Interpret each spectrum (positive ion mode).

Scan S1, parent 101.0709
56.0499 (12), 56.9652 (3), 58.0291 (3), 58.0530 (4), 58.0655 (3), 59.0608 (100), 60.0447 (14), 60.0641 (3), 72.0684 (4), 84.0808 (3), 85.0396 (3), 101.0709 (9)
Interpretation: Ion C4H9N2O+, likely [M+H]+ of C4H8N2O; structure open. RT 345 s.
Peaks: 56.0499 C3H6N+ loss of CH3NO; 59.0608 C2H7N2+ loss of C2H2O; 60.0447 C2H6NO+ loss of C2H3N; 101.0709 C4H9N2O+ (precursor)

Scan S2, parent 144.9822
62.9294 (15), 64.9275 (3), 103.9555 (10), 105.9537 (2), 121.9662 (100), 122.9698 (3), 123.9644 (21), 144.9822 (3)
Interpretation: Reads as inorganic or metal-containing ion. RT 351 s.

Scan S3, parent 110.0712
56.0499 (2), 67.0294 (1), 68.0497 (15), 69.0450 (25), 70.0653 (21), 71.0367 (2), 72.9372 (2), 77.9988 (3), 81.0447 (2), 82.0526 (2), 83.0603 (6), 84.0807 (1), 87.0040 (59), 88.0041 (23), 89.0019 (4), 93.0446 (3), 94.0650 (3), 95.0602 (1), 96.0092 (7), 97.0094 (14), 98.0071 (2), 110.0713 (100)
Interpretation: The ion is C5H8N3+. This scan alone may not settle the call. RT 349 s.

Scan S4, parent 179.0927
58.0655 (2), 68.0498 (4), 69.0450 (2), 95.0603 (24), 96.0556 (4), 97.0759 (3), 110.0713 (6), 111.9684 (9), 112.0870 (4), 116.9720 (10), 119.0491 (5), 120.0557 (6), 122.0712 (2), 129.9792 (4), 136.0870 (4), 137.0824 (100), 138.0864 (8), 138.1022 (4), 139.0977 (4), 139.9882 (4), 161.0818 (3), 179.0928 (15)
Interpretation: Ion C8H11N4O+, likely [M+H]+ of C8H10N4O; structure open. RT 342 s.
Peaks: 68.0498 C4H6N+; 95.0603 C5H7N2+ loss of C3H4N2O; 110.0713 C5H8N3+ loss of C3H3NO; 120.0557 C6H6N3+ loss of C2H5NO; 137.0824 C6H9N4+ loss of C2H2O; 179.0928 C8H11N4O+ (precursor)

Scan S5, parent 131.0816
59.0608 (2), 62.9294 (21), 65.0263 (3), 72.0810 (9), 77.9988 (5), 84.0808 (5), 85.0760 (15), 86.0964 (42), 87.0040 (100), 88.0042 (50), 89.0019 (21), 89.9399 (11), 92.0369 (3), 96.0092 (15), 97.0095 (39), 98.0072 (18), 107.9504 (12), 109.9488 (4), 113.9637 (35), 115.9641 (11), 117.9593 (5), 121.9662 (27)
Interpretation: The ion is C5H11N2O2+. This scan alone may not settle the call. Much of the strong signal is not assigned to this ion. RT 353 s.

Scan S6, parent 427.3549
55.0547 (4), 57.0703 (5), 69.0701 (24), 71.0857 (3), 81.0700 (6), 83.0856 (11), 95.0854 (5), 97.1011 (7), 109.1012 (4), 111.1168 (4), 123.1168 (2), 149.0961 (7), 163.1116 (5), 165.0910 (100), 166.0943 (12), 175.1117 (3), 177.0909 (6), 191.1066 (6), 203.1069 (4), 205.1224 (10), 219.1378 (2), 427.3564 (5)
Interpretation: Ion C29H47O2+, likely [M+H]+ of C29H46O2; structure open. RT 346 s.
Possible structures for C29H46O2 [M+H]+ (probability): CC(C)=CCCC(C)=CCCC(C)CCCC1(C)CCc2c(C)c(O)c(C)c(C)c2O1: 0.49; other: 0.51
Peaks: 57.0703 C4H9+; 69.0701 C5H9+; 81.0700 C6H9+; 83.0856 C6H11+; 95.0854 C7H11+; 97.1011 C7H13+; 109.1012 C8H13+; 149.0961 C10H13O+; 163.1116 C11H15O+; 165.0910 C10H13O2+; 177.0909 C11H13O2+; 191.1066 C12H15O2+; 203.1069 C13H15O2+; 205.1224 C13H17O2+; 427.3564 C29H47O2+ (precursor)

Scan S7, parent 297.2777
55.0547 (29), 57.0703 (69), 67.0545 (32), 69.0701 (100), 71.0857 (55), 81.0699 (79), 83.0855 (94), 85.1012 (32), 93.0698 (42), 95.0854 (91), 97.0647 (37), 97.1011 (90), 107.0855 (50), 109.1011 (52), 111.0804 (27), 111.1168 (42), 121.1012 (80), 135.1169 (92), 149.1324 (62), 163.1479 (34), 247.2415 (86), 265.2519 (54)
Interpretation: A weak lead: FA 18:1 methyl ester, C19H36O2, [M+H]+. RT 345 s.
Peaks: 55.0547 C4H7+; 57.0703 C4H9+; 67.0545 C5H7+; 69.0701 C5H9+; 71.0857 C5H11+; 81.0699 C6H9+; 83.0855 C6H11+; 85.1012 C6H13+; 93.0698 C7H9+; 95.0854 C7H11+; 97.0647 C6H9O+; 97.1011 C7H13+; 107.0855 C8H11+; 109.1011 C8H13+; 111.0804 C7H11O+; 111.1168 C8H15+; 121.1012 C9H13+; 135.1169 C10H15+; 149.1324 C11H17+; 163.1479 C12H19+; 247.2415 C18H31+ loss of CH6O2; 265.2519 C18H33O+ loss of CH4O

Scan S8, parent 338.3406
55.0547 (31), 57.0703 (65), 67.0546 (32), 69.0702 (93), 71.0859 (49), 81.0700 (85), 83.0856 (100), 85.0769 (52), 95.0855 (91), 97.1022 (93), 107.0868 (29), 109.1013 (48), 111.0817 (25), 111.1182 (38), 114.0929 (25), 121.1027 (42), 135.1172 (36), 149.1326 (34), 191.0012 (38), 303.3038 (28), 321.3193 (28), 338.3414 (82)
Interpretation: Ion C22H44NO+, likely [M+H]+ of C22H43NO; structure open. RT 342 s.
Peaks: 55.0547 C4H7+; 57.0703 C4H9+; 67.0546 C5H7+; 69.0702 C5H9+; 71.0859 C5H11+; 81.0700 C6H9+; 83.0856 C6H11+; 95.0855 C7H11+; 97.1022 C7H13+; 109.1013 C8H13+; 135.1172 C10H15+; 149.1326 C11H17+; 303.3038 C22H39+ loss of H2O + NH3; 338.3414 C22H44NO+ (precursor)

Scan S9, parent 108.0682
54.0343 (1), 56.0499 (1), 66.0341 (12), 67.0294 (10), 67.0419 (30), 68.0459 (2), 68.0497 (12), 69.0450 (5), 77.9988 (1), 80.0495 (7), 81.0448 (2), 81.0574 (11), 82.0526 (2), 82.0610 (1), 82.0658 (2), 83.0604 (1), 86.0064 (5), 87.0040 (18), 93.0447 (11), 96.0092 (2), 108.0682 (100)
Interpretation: Losses from the precursor: HCN to 81.0574. Small ions: 93.0447 C5H5N2+, 81.0448 C4H5N2+, 80.0495 C5H6N+, 69.0450 C3H5N2+, 68.0497 C4H6N+, 67.0294 C3H3N2+, 66.0341 C4H4N+. RT 358 s.

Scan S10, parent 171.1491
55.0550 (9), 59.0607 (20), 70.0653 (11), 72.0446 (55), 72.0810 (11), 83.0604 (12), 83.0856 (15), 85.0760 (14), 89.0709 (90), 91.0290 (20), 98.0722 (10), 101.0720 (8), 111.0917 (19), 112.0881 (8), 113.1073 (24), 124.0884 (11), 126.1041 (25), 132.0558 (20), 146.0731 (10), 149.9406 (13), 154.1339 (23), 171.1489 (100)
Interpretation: Ion C9H19N2O+, likely [M+H]+ of C9H18N2O; structure open. RT 356 s.
Peaks: 55.0550 C4H7+; 59.0607 C2H7N2+; 70.0653 C4H8N+; 72.0446 C3H6NO+ loss of C6H13N; 72.0810 C4H10N+ loss of C5H9NO; 83.0604 C4H7N2+ loss of C5H12O; 83.0856 C6H11+ loss of C3H8N2O; 85.0760 C4H9N2+ loss of C5H10O; 89.0709 C3H9N2O+ loss of C6H10; 101.0720 C4H9N2O+ loss of C5H10; 111.0917 C6H11N2+ loss of C3H8O; 113.1073 C6H13N2+ loss of C3H6O; 171.1489 C9H19N2O+ (precursor)

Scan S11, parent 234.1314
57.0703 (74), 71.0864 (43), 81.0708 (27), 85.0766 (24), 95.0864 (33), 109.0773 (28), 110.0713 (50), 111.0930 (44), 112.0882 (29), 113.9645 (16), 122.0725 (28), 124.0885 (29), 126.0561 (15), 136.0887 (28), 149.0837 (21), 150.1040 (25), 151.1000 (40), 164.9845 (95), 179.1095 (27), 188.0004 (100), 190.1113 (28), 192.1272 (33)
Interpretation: Small ions: 95.0864 C7H11+, 85.0766 C4H9N2+, 81.0708 C6H9+, 71.0864 C5H11+, 57.0703 C4H9+. RT 343 s.

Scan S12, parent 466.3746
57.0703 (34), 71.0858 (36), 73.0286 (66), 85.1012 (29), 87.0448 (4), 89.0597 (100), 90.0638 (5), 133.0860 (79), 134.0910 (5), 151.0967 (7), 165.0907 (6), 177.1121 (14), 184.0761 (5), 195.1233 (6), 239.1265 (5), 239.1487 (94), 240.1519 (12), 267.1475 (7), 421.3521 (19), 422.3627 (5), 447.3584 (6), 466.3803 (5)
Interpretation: Ion C24H52NO7+, likely [M+NH4]+ of C24H48O7; structure open. Likely class: Carboxylic acids and derivatives. This scan alone may not settle the call. RT 343 s.
Possible structures for C24H48O7 [M+NH4]+ (probability): CCCCCCCCCCCCCC(=O)OCCOCCOCCOCCOCCO: 0.06; CCCCCCCCCCCCCOCCOCCOCCOCCOCCOC=O (in silico): 0.05; CCCCCCCCCCCCOCCOCCOCCOCCOCCOC(C)=O: 0.03; other: 0.86
Peaks: 57.0703 C4H9+; 71.0858 C5H11+; 73.0286 C3H5O2+; 85.1012 C6H13+; 87.0448 C4H7O2+; 151.0967 C6H15O4+; 165.0907 C10H13O2+; 195.1233 C8H19O5+; 239.1265 C13H19O4+; 239.1487 C10H23O6+; 421.3521 C23H49O6+ loss of CH3NO

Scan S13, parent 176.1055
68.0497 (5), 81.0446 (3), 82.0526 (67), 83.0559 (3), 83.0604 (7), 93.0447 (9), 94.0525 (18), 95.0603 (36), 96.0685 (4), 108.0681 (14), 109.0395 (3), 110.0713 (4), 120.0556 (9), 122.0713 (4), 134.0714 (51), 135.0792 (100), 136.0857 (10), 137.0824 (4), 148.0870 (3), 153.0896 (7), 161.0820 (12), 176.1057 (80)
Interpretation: Ion formula probably C11H14NO+. The call may need more than this one scan. RT 349 s.

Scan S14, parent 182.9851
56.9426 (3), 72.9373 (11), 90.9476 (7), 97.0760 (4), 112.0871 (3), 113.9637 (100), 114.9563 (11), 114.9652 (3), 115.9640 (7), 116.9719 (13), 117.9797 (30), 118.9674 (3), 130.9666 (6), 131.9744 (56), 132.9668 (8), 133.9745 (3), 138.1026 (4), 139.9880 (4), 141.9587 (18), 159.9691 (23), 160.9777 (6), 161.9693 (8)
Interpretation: Reads as inorganic or metal-containing ion. RT 354 s.

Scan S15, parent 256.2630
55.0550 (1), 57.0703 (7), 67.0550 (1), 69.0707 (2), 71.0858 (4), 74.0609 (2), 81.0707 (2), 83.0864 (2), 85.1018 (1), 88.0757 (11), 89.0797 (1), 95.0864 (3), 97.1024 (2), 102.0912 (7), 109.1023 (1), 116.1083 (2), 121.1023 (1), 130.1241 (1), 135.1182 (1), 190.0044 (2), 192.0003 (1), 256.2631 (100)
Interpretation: Likely Palmitamide, CCCCCCCCCCCCCCCC(N)=O or a close isomer (C16H33NO, [M+H]+). RT 343 s.
Possible structures for C16H33NO [M+H]+ (probability): Palmitamide, CCCCCCCCCCCCCCCC(N)=O: 0.86; other: 0.14
Peaks: 55.0550 C4H7+; 57.0703 C4H9+; 67.0550 C5H7+; 69.0707 C5H9+; 71.0858 C5H11+; 74.0609 C3H8NO+; 81.0707 C6H9+; 83.0864 C6H11+; 85.1018 C6H13+; 88.0757 C4H10NO+; 95.0864 C7H11+; 102.0912 C5H12NO+; 109.1023 C8H13+; 121.1023 C9H13+; 256.2631 C16H34NO+ (precursor)

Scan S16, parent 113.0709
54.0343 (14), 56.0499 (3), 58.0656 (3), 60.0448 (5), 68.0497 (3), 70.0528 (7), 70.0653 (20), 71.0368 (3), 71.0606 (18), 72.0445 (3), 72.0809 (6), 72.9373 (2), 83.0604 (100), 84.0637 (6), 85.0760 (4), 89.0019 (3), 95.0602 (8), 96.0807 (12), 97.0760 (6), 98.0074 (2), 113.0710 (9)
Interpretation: Ion C5H9N2O+, likely [M+H]+ of C5H8N2O; structure open. RT 348 s.
Peaks: 54.0343 C3H4N+ loss of C2H5NO; 60.0448 C2H6NO+ loss of C3H3N; 70.0653 C4H8N+ loss of HNCO; 71.0606 C3H7N2+ loss of C2H2O; 83.0604 C4H7N2+ loss of CH2O; 85.0760 C4H9N2+ loss of CO; 95.0602 C5H7N2+ loss of H2O; 113.0710 C5H9N2O+ (precursor)

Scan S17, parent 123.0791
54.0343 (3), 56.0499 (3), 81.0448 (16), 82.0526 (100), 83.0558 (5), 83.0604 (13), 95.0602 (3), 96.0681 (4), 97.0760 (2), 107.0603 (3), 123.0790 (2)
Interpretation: Small ions: 83.0604 C4H7N2+, 81.0448 C4H5N2+. RT 357 s.

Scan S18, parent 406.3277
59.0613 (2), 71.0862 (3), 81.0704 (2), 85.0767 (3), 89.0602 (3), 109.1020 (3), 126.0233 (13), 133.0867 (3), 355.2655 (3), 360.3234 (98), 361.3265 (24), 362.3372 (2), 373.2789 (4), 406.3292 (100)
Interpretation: Ion C23H45NNaO3+, likely [M+Na]+ of C23H45NO3; structure open. Another ion of the same compound would help confirm this. RT 352 s.
Peaks: 360.3234 C22H43NNaO+ loss of CH2O2; 406.3292 C23H45NNaO3+ (precursor)

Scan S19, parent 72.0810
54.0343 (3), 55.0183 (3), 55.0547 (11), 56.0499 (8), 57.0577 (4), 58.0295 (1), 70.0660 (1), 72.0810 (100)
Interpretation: Ion C4H10N+, likely [M+H]+ of C4H9N; structure open. RT 346 s.
Possible structures for C4H9N [M+H]+ (probability): Pyrrolidine, C1CCNC1: 0.26; 3-Buten-1-amine, C=CCCN: 0.08; cyclopropyl(methanidyl)azanium, [CH2-][NH2+]C1CC1: 0.03; other: 0.63
Peaks: 55.0547 C4H7+ loss of NH3; 56.0499 C3H6N+ loss of CH4; 72.0810 C4H10N+ (precursor)

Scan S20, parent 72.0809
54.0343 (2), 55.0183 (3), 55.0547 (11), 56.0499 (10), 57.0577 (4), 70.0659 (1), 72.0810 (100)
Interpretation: Ion C4H10N+, likely [M+H]+ of C4H9N; structure open. RT 356 s.
Possible structures for C4H9N [M+H]+ (probability): Pyrrolidine, C1CCNC1: 0.26; 3-Buten-1-amine, C=CCCN: 0.08; cyclopropyl(methanidyl)azanium, [CH2-][NH2+]C1CC1: 0.03; other: 0.63
Peaks: 55.0547 C4H7+ loss of NH3; 56.0499 C3H6N+ loss of CH4; 72.0810 C4H10N+ (precursor)

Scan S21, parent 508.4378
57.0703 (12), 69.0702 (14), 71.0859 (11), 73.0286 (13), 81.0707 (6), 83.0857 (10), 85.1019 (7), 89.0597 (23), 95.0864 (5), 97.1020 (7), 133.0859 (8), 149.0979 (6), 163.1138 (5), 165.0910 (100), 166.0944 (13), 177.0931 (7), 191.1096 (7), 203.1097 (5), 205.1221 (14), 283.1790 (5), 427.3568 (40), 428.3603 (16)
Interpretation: Ion formula probably C31H58NO4+. RT 348 s.
Peaks: 57.0703 C4H9+; 69.0702 C5H9+; 71.0859 C5H11+; 73.0286 C3H5O2+; 81.0707 C6H9+; 83.0857 C6H11+; 85.1019 C6H13+; 95.0864 C7H11+; 97.1020 C7H13+; 165.0910 C10H13O2+; 205.1221 C13H17O2+; 427.3568 C29H47O2+ loss of C2H11NO2

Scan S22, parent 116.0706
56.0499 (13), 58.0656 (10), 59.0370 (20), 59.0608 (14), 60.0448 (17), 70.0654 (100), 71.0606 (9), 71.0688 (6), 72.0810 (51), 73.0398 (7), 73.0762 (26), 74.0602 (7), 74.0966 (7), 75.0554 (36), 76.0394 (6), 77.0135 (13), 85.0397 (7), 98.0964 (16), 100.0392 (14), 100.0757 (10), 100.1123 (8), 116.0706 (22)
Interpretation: Likely Proline, O=C(O)C1CCCN1 (C5H9NO2, [M+H]+). RT 352 s.
Possible structures for C5H9NO2 [M+H]+ (probability): Proline, O=C(O)C1CCCN1: 0.71; 2-(prop-1-enylamino)acetic acid, CC=CNCC(=O)O: 0.05; other: 0.24
Peaks: 56.0499 C3H6N+ loss of C2H4O2; 58.0656 C3H8N+ loss of C2H2O2; 60.0448 C2H6NO+ loss of C3H4O; 70.0654 C4H8N+ pyrrolinium (proline/pyrrolidine immonium); 72.0810 C4H10N+ loss of CO2; 74.0602 C3H8NO+ loss of C2H2O; 76.0394 C2H6NO2+ loss of C3H4; 100.0392 C4H6NO2+ loss of CH4; 116.0706 C5H10NO2+ (precursor)

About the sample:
Organism: Mus musculus
Instrument: Q-Exactive
Preparation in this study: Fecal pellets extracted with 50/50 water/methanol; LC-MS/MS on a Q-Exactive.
Run details: latitude and longitude as deposited: 32.84 N, 117.26 W; cage: 2; extract: 50/50 water/methanol; genotype: LDLR knockout; material: feces; medium: high-fat diet; time: collection 5; dose: 8 weeks; treatment: intermittent hypoxia (IHH); setting: In chamber
Study: Mouse Fecal Metabolites
